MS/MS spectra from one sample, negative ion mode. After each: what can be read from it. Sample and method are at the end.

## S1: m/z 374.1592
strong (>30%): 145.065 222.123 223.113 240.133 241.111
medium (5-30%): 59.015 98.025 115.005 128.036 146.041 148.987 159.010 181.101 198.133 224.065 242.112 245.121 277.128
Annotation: Low-mass fragments fit 115.005 C4H3O4-, 98.025 C4H4NO2-, 59.015 C2H3O2-. No confident formula. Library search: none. RT = 7.1 min

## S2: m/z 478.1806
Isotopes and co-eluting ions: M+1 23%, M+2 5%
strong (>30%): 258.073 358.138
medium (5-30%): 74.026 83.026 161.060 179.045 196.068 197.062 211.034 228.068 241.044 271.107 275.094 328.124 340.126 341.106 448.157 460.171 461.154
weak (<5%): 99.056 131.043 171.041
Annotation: Losses from the precursor: H2O to 460.171. Ranked ion formulas (unconfirmed): C26H28N3O4S- (score 0.56, explains 100%). If right, neutral C26H29N3O4S, [M-H]-. If C26H28N3O4S-: assigned ions: 461.154 C26H25N2O4S-, 460.171 C26H26N3O3S-, 358.138 C22H20N3S-, 271.107 C15H15N2O3-, 241.044 C13H9N2OS-, 228.068 C10H14NO3S-, 211.034 C12H7N2S-, 179.045 C8H7N2O3-, 171.041 C6H7N2O4-, 161.060 C10H9O2-, 99.056 C4H7N2O-, 83.026 C3H3N2O-, 74.026 C2H4NO2-. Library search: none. RT = 7.1 min

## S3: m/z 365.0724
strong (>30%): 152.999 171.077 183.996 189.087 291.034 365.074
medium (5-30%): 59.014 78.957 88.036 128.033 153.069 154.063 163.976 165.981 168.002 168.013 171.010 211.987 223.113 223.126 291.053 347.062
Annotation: Ion C10H19N2NaO9P-, likely [M+Na-2H]- of C10H21N2O9P; structure open. Class: Carboxylic acids and derivatives. This ion alone may not settle the call. RT = 7.2 min.
Assigned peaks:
  365.074: C10H19N2NaO9P- (precursor)
  347.062: C10H17N2NaO8P-
  291.053: C10H14NO7P-•
  171.077: C7H11N2O3-
  163.976: C3H3NO5P-
  128.033: C3H7NNaO3-
  59.014: C2H3O2-

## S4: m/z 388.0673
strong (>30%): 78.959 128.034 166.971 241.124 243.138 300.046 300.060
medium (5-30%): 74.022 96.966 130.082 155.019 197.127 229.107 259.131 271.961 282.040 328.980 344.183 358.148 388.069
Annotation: No confident formula. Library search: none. RT = 7.2 min

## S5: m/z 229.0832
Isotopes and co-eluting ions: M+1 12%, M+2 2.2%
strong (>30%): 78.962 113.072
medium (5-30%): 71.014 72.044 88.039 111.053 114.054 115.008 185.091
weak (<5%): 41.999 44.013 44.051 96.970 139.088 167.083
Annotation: Tentatively H-Pro-Asp-OH, O=C(O)CC(NC(=O)C1CCCN1)C(=O)O or a related isomer (C9H14N2O5, [M-H]-). RT = 7.2 min.
Assigned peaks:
  113.072: C5H9N2O-
  72.044: C3H6NO-
  71.014: C3H3O2-
Chance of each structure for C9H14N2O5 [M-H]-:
  H-Pro-Asp-OH, O=C(O)CC(NC(=O)C1CCCN1)C(=O)O, p=0.54
  none of these, p=0.46

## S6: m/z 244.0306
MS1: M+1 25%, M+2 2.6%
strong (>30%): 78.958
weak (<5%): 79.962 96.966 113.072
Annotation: Ion C6H12O8P-, likely [M-H]- of C6H13O8P; structure open. The selected precursor is its M+1 isotope peak. RT = 7.2 min

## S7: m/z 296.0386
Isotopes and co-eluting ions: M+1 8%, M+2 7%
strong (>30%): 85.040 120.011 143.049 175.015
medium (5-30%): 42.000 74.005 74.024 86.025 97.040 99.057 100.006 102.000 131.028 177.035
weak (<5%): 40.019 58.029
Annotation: Likely Cystinylglycine, NC(CSSCC(N)C(=O)NCC(=O)O)C(=O)O or a close isomer (C8H15N3O5S2, [M-H]-). RT = 7.2 min

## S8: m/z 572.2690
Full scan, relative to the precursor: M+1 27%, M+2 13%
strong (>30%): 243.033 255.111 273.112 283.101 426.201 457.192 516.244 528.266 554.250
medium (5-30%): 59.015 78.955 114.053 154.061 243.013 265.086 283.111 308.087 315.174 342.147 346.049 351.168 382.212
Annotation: Low-mass fragments fit 59.015 C2H3O2-. No confident formula. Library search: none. RT = 7.2 min

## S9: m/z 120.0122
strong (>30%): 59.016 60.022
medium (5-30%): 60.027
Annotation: Best ion formula, uncertain: C3H6NO2S-. Much of the strong signal is not assigned to this ion. RT = 7.2 min

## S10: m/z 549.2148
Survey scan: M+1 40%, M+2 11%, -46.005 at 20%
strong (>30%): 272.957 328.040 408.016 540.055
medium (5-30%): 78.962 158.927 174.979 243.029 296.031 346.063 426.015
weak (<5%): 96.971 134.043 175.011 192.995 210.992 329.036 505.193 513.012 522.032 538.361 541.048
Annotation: Best ion formula, uncertain: C20H33N6O12-. This ion alone may not settle the call. Much of the strong signal is not assigned to this ion. RT = 7.2 min

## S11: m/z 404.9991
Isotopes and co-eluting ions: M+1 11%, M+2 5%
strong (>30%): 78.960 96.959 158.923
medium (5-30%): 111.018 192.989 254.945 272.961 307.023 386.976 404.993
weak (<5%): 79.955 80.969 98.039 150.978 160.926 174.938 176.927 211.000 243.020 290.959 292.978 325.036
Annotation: Likely inorganic or metal-containing ion. RT = 7.3 min

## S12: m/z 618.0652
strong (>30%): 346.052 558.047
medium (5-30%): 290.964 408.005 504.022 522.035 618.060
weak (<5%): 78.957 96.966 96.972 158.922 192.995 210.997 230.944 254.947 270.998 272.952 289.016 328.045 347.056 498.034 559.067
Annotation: Ranked ion formulas (unconfirmed): C26H21NO15P- (score 0.10, explains 93%). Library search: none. RT = 7.3 min

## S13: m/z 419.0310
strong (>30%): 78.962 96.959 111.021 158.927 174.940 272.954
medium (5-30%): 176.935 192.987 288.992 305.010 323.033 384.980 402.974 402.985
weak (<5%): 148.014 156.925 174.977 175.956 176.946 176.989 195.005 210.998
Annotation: Likely inorganic or metal-containing ion. The spectrum may be mixed. RT = 7.3 min

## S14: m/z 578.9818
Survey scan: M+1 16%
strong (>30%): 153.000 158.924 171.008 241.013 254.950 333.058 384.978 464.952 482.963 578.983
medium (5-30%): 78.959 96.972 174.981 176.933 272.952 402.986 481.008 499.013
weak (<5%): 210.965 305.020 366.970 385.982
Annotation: Likely inorganic or metal-containing ion. This scan alone may not settle the call. RT = 7.3 min

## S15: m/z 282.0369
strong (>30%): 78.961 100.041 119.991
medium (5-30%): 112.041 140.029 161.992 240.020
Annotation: Low-mass fragments fit 112.041 C5H6NO2-, 100.041 C4H6NO2-. No confident formula. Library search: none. RT = 7.3 min

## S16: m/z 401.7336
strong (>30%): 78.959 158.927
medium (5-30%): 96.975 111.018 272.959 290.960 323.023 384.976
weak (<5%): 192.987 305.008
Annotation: Likely inorganic or metal-containing ion. RT = 7.3 min

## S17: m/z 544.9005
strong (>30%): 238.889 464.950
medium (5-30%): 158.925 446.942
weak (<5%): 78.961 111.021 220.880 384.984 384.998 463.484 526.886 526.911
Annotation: Likely inorganic or metal-containing ion. RT = 7.3 min

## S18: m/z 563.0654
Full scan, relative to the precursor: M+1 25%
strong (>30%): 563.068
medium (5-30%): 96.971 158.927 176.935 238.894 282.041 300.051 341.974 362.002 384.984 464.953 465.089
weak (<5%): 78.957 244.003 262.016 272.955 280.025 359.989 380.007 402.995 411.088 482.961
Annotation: Ion C16H25N2O16P2-, likely [M-H]- of C16H26N2O16P2; structure open. RT = 7.3 min.
Assigned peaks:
  563.068: C16H25N2O16P2- (precursor)
  465.089: C16H22N2O12P-
  380.007: C15H12NO7P2-
  359.989: C8H12NO11P2-
  300.051: C15H10NO6-
  282.041: C15H8NO5-
  244.003: C8H7NO6P-
  96.971: H2O4P-

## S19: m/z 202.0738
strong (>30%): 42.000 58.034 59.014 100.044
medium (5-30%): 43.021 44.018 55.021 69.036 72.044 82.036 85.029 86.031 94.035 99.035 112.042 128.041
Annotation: Composition C8H12NO5-; not identified further. This scan alone may not settle the call. Much of the strong signal is not assigned to this ion. RT = 7.3 min

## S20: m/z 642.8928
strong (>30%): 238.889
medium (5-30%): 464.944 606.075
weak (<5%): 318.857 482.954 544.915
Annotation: Likely inorganic or metal-containing ion. RT = 7.3 min

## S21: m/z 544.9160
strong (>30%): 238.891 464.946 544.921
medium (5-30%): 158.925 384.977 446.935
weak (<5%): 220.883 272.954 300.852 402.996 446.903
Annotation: Likely inorganic or metal-containing ion. RT = 7.3 min

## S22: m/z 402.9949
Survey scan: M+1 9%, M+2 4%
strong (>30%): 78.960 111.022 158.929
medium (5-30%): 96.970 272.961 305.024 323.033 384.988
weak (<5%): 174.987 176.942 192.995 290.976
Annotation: Composition C9H13N2O12P2-; not identified further. RT = 7.3 min

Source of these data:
Species: Homo sapiens
Instrument: ABI Sciex 6600 TripleTOF
Study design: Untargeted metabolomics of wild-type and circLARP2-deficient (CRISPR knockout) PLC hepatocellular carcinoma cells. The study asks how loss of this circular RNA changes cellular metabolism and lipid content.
Sample metadata: material: Cultured cells; strain: PLC/PRF/5 (PLC) hepatocellular carcinoma cell line; genotype: wild type; chromatography: HILIC; ACQUITY UPLC BEH Amide (100 x 2.1mm,1.7um)
Title: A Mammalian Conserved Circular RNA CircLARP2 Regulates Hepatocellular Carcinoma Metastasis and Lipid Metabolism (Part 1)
